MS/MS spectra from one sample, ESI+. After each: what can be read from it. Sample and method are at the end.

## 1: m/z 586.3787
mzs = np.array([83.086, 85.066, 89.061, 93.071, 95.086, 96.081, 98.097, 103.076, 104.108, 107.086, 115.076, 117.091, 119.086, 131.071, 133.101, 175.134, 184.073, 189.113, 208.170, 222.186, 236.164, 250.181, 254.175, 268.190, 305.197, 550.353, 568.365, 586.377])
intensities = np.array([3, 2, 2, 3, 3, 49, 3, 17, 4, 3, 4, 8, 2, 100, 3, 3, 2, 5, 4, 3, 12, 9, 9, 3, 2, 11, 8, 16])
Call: Tentative composition C27H56NO12+. A better scan would help confirm this. RT 8.9 min.
Annotated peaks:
  586.377 C27H56NO12+ precursor
  254.175 C14H24NO3+
  250.181 C15H24NO2+
  236.164 C14H22NO2+
  189.113 C9H17O4+
  131.071 C6H11O3+
  117.091 C6H13O2+
  103.076 C5H11O2+

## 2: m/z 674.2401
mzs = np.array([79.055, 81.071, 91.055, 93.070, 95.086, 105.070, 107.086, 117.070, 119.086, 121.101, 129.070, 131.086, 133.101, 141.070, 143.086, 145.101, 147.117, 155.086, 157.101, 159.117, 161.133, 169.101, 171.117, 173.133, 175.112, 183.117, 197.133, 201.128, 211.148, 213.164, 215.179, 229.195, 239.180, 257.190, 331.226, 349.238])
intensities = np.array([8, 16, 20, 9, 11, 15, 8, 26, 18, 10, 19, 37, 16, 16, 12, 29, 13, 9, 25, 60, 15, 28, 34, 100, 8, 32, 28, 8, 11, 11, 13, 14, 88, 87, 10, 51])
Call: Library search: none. Ranked ion formulas (unconfirmed): C28H40N3O16+ (100% of fragment height). Fragments with one fitting formula: 173.133 C13H17+, 171.117 C13H15+, 169.101 C13H13+, 161.133 C12H17+, 159.117 C12H15+, 157.101 C12H13+, 155.086 C12H11+, 147.117 C11H15+, 145.101 C11H13+, 143.086 C11H11+, 141.070 C11H9+, 133.101 C10H13+, 131.086 C10H11+, 129.070 C10H9+, 121.101 C9H13+, 119.086 C9H11+, 117.070 C9H9+, 107.086 C8H11+, 105.070 C8H9+, 95.086 C7H11+, 93.070 C7H9+, 91.055 C7H7+, 81.071 C6H9+, 79.055 C6H7+. Commonly read as 91.055 (benzyl or tropylium), though other structures fit. RT 8.9 min.

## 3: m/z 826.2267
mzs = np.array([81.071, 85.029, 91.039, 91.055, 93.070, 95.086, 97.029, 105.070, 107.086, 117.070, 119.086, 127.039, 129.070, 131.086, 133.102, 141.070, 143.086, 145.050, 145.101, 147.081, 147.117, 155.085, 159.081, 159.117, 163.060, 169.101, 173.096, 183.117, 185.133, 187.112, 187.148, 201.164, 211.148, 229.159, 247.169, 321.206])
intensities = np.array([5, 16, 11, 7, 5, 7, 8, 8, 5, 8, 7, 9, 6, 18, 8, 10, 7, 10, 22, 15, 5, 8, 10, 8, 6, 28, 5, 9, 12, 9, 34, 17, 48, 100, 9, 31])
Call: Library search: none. Formula: undetermined. Fragments with one fitting formula: 169.101 C13H13+, 159.117 C12H15+, 155.085 C12H11+, 147.117 C11H15+, 145.101 C11H13+, 143.086 C11H11+, 141.070 C11H9+, 133.102 C10H13+, 131.086 C10H11+, 129.070 C10H9+, 127.039 C6H7O3+, 119.086 C9H11+, 117.070 C9H9+, 107.086 C8H11+, 105.070 C8H9+, 97.029 C5H5O2+, 95.086 C7H11+, 93.070 C7H9+, 91.055 C7H7+, 91.039 C3H7O3+, 85.029 C4H5O2+. RT 9.2 min.

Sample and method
Source given for the study: environmental samples
Instrument: Q Exactive
Preparation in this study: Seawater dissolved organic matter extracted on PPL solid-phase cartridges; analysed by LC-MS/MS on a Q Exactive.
Extract: PPL solid phase extraction
Material: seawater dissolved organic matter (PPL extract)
Setting: coastal survey (SMART)
Study: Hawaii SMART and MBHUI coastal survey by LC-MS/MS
